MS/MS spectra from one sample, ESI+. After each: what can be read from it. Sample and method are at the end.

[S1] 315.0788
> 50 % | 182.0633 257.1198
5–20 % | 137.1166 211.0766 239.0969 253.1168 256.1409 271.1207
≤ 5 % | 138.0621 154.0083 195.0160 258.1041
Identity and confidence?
The ion is C10H16N2NaO8+. This scan alone may not settle the call. Much of the strong signal is not assigned to this ion. RT = 120 s

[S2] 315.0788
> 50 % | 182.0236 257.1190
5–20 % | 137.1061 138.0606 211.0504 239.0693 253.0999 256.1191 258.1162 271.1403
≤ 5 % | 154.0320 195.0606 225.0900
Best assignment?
Ion formula probably C10H16N2NaO8+. This scan alone may not settle the call. Much of the strong signal is not assigned to this ion. RT = 123 s

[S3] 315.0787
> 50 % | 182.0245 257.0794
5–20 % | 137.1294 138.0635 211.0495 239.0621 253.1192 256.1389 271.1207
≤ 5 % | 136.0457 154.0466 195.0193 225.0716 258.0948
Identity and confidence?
Likely EDTA, O=C(O)CN(CCN(CC(=O)O)CC(=O)O)CC(=O)O (C10H16N2O8, [M+Na]+). This scan alone may not settle the call. Confidence 0.82. RT = 128 s.
Candidates for C10H16N2O8 [M+Na]+, with the chance of each: EDTA, O=C(O)CN(CCN(CC(=O)O)CC(=O)O)CC(=O)O (0.82); none of these (0.18)
Peak formulas, by exact mass: m/z 257.0794 C10H13N2O6+; m/z 239.0621 C8H12N2NaO5+; m/z 154.0466 C5H9NNaO3+

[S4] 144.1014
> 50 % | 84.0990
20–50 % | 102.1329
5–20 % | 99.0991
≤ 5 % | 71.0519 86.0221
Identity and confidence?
Ion formula probably C7H14NO2+. This scan alone may not settle the call. Much of the strong signal is not assigned to this ion. RT = 119 s

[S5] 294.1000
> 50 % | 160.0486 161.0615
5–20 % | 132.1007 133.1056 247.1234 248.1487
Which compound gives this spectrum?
Ion formula probably C10H17N2O8+. What was isolated is the M+1 isotope of that ion. Confidence 0.52. RT = 119 s

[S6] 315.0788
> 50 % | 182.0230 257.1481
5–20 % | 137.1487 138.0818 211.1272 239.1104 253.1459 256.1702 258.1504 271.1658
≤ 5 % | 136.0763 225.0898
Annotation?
Ion formula probably C10H16N2NaO8+. This scan alone may not settle the call. Much of the strong signal is not assigned to this ion. RT = 126 s

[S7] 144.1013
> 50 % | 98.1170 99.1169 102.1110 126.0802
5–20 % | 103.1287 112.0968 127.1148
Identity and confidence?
Ion formula probably C7H14NO2+. Much of the strong signal is not assigned to this ion. RT = 120 s

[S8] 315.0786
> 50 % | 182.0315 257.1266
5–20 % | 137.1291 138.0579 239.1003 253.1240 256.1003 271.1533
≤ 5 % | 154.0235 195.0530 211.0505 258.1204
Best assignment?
Ion formula probably C10H16N2NaO8+. This scan alone may not settle the call. Much of the strong signal is not assigned to this ion. RT = 125 s

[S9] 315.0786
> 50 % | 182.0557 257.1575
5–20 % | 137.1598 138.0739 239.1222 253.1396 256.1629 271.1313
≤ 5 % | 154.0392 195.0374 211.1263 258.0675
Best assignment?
Ion formula probably C10H16N2NaO8+. This scan alone may not settle the call. Much of the strong signal is not assigned to this ion. RT = 127 s

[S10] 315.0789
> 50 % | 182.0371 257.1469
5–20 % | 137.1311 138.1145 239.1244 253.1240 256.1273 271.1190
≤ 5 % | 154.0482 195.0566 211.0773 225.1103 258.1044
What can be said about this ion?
Ion formula probably C10H16N2NaO8+. This scan alone may not settle the call. Much of the strong signal is not assigned to this ion. RT = 119 s

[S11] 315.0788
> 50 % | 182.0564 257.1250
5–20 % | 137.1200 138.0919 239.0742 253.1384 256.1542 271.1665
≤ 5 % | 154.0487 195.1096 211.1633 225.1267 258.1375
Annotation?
Ion formula probably C10H16N2NaO8+. This scan alone may not settle the call. Much of the strong signal is not assigned to this ion. RT = 124 s

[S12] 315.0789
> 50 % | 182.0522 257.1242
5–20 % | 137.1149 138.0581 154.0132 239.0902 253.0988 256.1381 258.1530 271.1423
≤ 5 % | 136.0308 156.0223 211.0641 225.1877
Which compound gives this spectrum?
The ion is C10H16N2NaO8+. This scan alone may not settle the call. Much of the strong signal is not assigned to this ion. RT = 121 s

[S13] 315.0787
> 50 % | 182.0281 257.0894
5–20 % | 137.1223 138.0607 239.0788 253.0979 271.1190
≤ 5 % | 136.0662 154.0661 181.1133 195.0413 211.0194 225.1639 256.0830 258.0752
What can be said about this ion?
Likely EDTA, O=C(O)CN(CCN(CC(=O)O)CC(=O)O)CC(=O)O (C10H16N2O8, [M+Na]+). This scan alone may not settle the call. Confidence 0.82. RT = 122 s.
Candidates for C10H16N2O8 [M+Na]+, with the chance of each: EDTA, O=C(O)CN(CCN(CC(=O)O)CC(=O)O)CC(=O)O (0.82); none of these (0.18)
Peak formulas, by exact mass: m/z 182.0281 C4H8NO7+

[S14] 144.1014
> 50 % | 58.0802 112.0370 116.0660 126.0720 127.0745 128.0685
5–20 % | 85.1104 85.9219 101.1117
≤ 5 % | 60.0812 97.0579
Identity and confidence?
Ion formula probably C7H14NO2+. Much of the strong signal is not assigned to this ion. RT = 121 s

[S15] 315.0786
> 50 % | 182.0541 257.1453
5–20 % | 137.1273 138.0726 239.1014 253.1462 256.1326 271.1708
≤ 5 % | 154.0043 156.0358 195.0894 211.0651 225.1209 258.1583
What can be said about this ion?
Ion formula probably C10H16N2NaO8+. This scan alone may not settle the call. Much of the strong signal is not assigned to this ion. RT = 124 s

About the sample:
Organism or sample type: Homo sapiens
MS platform: LTQ Orbitrap Velos (Thermo Scientific)
Study design: Untargeted metabolomics of maternal plasma to study metabolic changes across the three trimesters of pregnancy. Runs are individual plasma samples and pooled QC injections acquired in two batches in positive mode.
This injection: material: maternal plasma
Title: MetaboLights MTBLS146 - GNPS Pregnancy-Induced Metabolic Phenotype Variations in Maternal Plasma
Keywords: Homo sapiens
